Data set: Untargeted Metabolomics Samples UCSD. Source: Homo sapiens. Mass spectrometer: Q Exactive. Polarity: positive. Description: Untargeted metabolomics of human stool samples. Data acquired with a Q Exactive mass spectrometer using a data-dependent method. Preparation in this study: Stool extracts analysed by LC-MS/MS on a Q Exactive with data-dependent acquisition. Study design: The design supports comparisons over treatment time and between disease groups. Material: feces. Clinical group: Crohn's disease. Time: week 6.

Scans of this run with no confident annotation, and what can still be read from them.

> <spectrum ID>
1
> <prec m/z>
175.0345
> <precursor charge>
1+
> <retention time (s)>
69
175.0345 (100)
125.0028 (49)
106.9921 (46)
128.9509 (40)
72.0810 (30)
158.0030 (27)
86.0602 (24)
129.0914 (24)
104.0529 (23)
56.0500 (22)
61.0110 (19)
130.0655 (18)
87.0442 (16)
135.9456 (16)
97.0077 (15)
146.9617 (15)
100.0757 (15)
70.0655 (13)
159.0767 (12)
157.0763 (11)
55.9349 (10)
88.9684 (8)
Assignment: Unknown.

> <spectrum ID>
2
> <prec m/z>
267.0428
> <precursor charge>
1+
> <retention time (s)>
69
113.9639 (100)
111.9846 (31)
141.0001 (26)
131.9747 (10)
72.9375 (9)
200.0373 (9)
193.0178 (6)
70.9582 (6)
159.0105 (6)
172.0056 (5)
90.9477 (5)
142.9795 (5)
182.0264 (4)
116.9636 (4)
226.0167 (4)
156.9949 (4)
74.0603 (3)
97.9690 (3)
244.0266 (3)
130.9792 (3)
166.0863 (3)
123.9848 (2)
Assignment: Reads as iron adduct ion (FeC10H15N2O3+).

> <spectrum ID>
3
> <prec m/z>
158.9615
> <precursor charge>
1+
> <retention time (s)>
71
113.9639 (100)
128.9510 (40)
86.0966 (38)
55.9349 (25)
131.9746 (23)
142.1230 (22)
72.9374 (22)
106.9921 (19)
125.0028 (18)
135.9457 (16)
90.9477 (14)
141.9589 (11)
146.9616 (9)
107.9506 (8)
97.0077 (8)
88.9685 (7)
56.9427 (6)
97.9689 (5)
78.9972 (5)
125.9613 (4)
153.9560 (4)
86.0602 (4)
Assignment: Likely inorganic or metal-containing ion.

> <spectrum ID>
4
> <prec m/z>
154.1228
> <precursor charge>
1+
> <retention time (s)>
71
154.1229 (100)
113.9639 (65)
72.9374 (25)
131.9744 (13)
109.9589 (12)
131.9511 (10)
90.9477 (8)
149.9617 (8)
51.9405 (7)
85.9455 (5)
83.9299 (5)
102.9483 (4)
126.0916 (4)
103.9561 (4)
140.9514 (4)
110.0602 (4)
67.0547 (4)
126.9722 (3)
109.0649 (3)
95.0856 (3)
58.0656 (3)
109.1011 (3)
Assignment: Best ion formula, uncertain: C9H16NO+. This scan alone may not settle the call. Much of the strong signal is not assigned to this ion.

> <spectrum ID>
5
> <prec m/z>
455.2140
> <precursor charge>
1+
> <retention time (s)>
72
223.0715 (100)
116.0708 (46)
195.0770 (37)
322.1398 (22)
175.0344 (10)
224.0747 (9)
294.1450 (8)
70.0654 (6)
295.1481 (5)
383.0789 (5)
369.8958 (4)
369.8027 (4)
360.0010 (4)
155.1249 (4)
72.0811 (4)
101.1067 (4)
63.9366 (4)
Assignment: Best ion formula, uncertain: C20H31N4O8+. This ion alone may not settle the call.
Peaks:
- 322.1398 = C15H20N3O5+
- 294.1450 = C14H20N3O4+
- 223.0715 = C10H11N2O4+
- 195.0770 = C9H11N2O3+
- 175.0344 = C5H7N2O5+
- 116.0708 = C5H10NO2+
- 101.1067 = C5H13N2+
- 72.0811 = C4H10N+
- 70.0654 = C4H8N+

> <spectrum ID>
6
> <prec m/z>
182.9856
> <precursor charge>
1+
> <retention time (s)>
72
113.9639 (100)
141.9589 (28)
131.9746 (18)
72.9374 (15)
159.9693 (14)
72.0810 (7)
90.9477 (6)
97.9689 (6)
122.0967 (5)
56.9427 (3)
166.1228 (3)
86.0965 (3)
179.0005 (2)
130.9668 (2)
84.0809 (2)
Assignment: Likely inorganic or metal-containing ion.

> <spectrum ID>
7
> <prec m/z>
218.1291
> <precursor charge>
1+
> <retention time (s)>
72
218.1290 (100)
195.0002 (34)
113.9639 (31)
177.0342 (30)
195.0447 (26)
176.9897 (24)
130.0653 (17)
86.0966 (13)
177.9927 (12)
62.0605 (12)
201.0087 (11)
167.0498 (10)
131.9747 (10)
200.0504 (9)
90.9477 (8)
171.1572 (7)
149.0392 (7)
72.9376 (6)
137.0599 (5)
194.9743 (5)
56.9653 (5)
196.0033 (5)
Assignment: Small ions: 130.0653 C9H8N+, 86.0966 C5H12N+, 62.0605 C2H8NO+. Commonly read as 130.0653 (indole methylene), 86.0966 (leucine or isoleucine immonium), though other structures fit.

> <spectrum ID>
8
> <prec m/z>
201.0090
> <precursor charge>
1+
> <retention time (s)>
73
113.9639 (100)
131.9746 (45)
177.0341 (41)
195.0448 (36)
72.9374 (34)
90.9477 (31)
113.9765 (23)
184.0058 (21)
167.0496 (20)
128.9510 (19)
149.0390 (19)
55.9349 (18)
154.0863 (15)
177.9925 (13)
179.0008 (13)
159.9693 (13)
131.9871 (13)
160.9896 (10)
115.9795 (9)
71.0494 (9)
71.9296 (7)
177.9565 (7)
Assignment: Reads as iron adduct ion (FeC7H10N2Na+).

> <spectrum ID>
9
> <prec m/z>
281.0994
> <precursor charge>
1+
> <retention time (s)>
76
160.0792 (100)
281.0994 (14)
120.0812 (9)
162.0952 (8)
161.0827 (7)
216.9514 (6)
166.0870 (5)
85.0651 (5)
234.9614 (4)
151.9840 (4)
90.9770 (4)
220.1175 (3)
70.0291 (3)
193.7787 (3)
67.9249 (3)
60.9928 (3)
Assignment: Ion formula C10H13N6O4+; adduct and structure open. This scan alone may not settle the call. Much of the strong signal is not assigned to this ion.

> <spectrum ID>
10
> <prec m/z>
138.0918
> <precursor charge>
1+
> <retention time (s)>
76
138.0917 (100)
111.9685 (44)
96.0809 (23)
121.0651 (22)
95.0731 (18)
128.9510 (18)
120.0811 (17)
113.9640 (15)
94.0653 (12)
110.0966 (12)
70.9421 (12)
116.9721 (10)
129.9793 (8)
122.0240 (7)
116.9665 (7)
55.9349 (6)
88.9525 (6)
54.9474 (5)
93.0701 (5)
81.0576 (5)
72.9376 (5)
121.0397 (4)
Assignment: Ion formula C8H12NO+; adduct and structure open. This scan alone may not settle the call.

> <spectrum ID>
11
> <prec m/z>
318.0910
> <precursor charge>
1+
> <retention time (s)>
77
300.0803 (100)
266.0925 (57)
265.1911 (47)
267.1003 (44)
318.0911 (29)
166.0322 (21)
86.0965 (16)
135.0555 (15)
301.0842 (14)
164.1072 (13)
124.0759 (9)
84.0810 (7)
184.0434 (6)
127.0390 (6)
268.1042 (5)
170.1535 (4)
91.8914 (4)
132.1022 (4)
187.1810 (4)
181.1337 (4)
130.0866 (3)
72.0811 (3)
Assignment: Neutral losses: H2O to 300.0803. Small ions: 164.1072 C10H14NO+, 127.0390 C6H7O3+, 124.0759 C7H10NO+, 86.0965 C5H12N+, 84.0810 C5H10N+. Commonly read as 86.0965 (leucine or isoleucine immonium), though other structures fit.

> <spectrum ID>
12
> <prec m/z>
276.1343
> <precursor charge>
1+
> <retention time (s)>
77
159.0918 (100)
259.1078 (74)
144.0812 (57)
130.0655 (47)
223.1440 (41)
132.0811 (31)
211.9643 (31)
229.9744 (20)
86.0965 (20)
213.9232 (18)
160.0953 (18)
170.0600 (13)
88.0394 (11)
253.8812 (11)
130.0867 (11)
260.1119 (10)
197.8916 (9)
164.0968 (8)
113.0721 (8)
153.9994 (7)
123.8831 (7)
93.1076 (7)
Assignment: Likely tryptophylalanine, CC(NC(=O)C(N)Cc1c[nH]c2ccccc12)C(=O)O or a close isomer (C14H17N3O3, [M+H]+). Likely class: Carboxylic acids and derivatives.
Peaks:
- 259.1078 = C14H15N2O3+ (NH3 lost)
- 170.0600 = C11H8NO+
- 159.0918 = C10H11N2+
- 144.0812 = C10H10N+
- 132.0811 = C9H10N+
- 130.0867 = C6H12NO2+
- 130.0655 = C9H8N+
- 113.0721 = C5H9N2O+
- 88.0394 = C3H6NO2+
- 86.0965 = C5H12N+
Possible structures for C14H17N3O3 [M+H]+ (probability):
- tryptophylalanine, CC(NC(=O)C(N)Cc1c[nH]c2ccccc12)C(=O)O: 72%
- none of these: 28%

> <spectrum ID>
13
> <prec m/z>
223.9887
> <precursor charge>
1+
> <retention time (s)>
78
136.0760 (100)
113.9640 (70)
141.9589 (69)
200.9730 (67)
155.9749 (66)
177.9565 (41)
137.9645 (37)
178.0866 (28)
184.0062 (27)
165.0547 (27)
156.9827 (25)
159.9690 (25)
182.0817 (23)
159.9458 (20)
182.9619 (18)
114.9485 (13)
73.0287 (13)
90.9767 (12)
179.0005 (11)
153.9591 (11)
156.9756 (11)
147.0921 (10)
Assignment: Likely inorganic or metal-containing ion.

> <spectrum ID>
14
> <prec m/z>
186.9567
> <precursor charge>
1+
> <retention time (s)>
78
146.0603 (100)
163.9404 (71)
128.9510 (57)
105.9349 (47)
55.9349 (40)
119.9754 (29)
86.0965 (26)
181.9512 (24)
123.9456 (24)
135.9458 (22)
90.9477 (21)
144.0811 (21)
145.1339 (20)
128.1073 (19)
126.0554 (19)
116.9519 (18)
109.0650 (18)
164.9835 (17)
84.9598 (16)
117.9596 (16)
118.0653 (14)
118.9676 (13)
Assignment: Likely inorganic or metal-containing ion.

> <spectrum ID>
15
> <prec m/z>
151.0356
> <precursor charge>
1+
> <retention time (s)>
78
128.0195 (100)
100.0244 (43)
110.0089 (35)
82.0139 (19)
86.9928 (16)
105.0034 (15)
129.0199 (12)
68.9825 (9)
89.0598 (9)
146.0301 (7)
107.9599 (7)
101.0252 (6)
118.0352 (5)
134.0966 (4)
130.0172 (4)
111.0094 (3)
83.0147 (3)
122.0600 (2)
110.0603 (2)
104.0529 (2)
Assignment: Reads as magnesium adduct ion (MgC5H7N2O2+).

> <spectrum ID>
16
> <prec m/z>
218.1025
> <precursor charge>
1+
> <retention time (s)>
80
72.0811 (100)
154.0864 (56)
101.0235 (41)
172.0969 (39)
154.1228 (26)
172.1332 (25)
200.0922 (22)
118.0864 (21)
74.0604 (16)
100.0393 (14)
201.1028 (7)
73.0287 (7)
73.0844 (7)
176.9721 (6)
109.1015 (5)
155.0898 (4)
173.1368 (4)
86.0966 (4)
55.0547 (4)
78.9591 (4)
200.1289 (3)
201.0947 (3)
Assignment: Likely 2-(3-carboxypropanoylamino)-3-methylbutanoic acid, CC(C)C(NC(=O)CCC(=O)O)C(=O)O (C9H15NO5, [M+H]+). Likely class: Carboxylic acids and derivatives.
Peaks:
- 200.0922 = C9H14NO4+ (H2O lost)
- 172.0969 = C8H14NO3+ (CH2O2 lost)
- 154.0864 = C8H12NO2+ (CH2O2 + H2O lost)
- 118.0864 = C5H12NO2+ from *NC(C(=O)O)C(C)C
- 109.1015 = C8H13+
- 101.0235 = C4H5O3+ from *C(=O)CCC(=O)O
- 100.0393 = C4H6NO2+
- 86.0966 = C5H12N+
- 74.0604 = C3H8NO+
- 73.0287 = C3H5O2+
- 72.0811 = C4H10N+ valine immonium
Possible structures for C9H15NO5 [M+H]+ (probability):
- 2-(3-carboxypropanoylamino)-3-methylbutanoic acid, CC(C)C(NC(=O)CCC(=O)O)C(=O)O: 70%
- none of these: 30%

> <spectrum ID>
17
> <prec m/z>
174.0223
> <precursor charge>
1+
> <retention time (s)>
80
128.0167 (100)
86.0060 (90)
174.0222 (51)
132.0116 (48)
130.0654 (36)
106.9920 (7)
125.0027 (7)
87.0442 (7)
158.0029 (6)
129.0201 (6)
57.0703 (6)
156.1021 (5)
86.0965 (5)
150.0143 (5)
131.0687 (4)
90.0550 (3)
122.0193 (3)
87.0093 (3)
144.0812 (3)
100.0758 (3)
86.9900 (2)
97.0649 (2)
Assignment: Likely formula C6H7NO3S ([M+H]+, ion C6H8NO3S+).
Peaks:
- 174.0222 = C6H8NO3S+ precursor
- 132.0116 = C4H6NO2S+ (C2H2O lost)
- 128.0167 = C5H6NOS+ (CH2O2 lost)
- 87.0442 = C4H7O2+ (C2HNOS lost)
- 86.0060 = C3H4NS+ (C3H4O3 lost)
Possible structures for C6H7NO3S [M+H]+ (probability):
- CC(=O)C1=NC(C(=O)O)CS1 (in silico): 16%
- 7-oxo-4-thia-1-azabicyclo[3.2.0]heptane-2-carboxylic acid, O=C(O)C1CSC2CC(=O)N21: 11%
- 7-oxo-4-thia-1-azabicyclo[3.2.0]heptane-3-carboxylic acid, O=C(O)C1CN2C(=O)CC2S1: 4%
- none of these: 69%

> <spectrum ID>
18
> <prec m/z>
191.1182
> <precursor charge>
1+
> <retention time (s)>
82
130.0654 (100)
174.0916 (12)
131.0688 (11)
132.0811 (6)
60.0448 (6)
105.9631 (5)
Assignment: Likely Tryptophanol, NC(CO)Cc1c[nH]c2ccccc12 (C11H14N2O, [M+H]+). Likely class: Indoles and derivatives.
Peaks:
- 174.0916 = C11H12NO+ (NH3 lost)
- 132.0811 = C9H10N+ from *Cc1c[nH]c2ccccc12
- 130.0654 = C9H8N+ indolylmethyl (quinolinium)
- 60.0448 = C2H6NO+
Possible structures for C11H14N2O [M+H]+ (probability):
- Tryptophanol, NC(CO)Cc1c[nH]c2ccccc12: 73%
- none of these: 27%

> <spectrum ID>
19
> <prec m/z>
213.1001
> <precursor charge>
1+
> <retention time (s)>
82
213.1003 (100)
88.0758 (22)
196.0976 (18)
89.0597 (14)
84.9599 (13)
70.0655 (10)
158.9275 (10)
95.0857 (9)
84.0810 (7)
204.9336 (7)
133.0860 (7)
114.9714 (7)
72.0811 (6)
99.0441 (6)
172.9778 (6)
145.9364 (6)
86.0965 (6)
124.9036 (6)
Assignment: Tentatively Tryptophanol, NC(CO)Cc1c[nH]c2ccccc12 (C11H14N2O, [M+Na]+). Likely class: Indoles and derivatives. This ion alone may not settle the call.
Peaks:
- 213.1003 = C11H14N2NaO+ precursor
- 196.0976 = C11H13N2Na+•
- 95.0857 = C7H11+
- 88.0758 = C4H10NO+
- 86.0965 = C5H12N+
- 84.0810 = C5H10N+
- 72.0811 = C4H10N+
- 70.0655 = C4H8N+

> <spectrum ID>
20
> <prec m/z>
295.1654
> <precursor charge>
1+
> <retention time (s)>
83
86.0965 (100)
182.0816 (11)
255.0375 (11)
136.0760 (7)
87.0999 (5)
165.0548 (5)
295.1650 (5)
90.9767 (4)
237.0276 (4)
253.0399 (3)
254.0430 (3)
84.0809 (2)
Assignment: [M+H]+ of C15H22N2O4; a weak lead is H-Leu-Tyr-OH, CC(C)CC(N)C(=O)NC(Cc1ccc(O)cc1)C(=O)O or something close to it. Likely class: Carboxylic acids and derivatives.
Peaks:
- 295.1650 = C15H23N2O4+ precursor
- 182.0816 = C9H12NO3+
- 165.0548 = C9H9O3+
- 136.0760 = C8H10NO+
- 86.0965 = C5H12N+
Possible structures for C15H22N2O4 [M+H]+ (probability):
- H-Leu-Tyr-OH, CC(C)CC(N)C(=O)NC(Cc1ccc(O)cc1)C(=O)O: 63%
- Ile-Tyr, CCC(C)C(N)C(=O)NC(Cc1ccc(O)cc1)C(=O)O: 11%
- none of these: 26%

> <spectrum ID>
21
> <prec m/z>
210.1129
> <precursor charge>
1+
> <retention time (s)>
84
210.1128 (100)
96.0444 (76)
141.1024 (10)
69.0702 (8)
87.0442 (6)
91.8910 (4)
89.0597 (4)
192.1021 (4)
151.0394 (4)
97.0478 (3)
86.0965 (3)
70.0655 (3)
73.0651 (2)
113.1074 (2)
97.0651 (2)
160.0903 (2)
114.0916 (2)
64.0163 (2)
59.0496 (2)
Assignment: Best ion formula, uncertain: C11H16NO3+.
Peaks:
- 210.1128 = C11H16NO3+ precursor
- 192.1021 = C11H14NO2+ (H2O lost)
- 151.0394 = C8H7O3+ (C3H9N lost)
- 96.0444 = C5H6NO+
- 87.0442 = C4H7O2+
- 86.0965 = C5H12N+
- 70.0655 = C4H8N+
- 69.0702 = C5H9+
Possible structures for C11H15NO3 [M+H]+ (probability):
- 6-(4-oxo-1-pyridinyl)hexanoic acid, O=C(O)CCCCCn1ccc(=O)cc1: 11%
- 6-pyridin-3-yloxyhexanoic acid, O=C(O)CCCCCOc1cccnc1: 5%
- none of these: 84%

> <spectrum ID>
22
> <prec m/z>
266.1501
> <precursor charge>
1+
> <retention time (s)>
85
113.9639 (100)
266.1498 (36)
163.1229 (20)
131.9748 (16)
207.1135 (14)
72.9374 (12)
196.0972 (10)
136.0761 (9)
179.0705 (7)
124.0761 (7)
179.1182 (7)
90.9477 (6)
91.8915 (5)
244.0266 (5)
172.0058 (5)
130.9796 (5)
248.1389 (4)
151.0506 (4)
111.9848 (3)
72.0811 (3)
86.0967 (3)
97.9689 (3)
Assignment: Ion formula C13H20N3O3+; adduct and structure open. This ion alone may not settle the call. Much of the strong signal is not assigned to this ion.
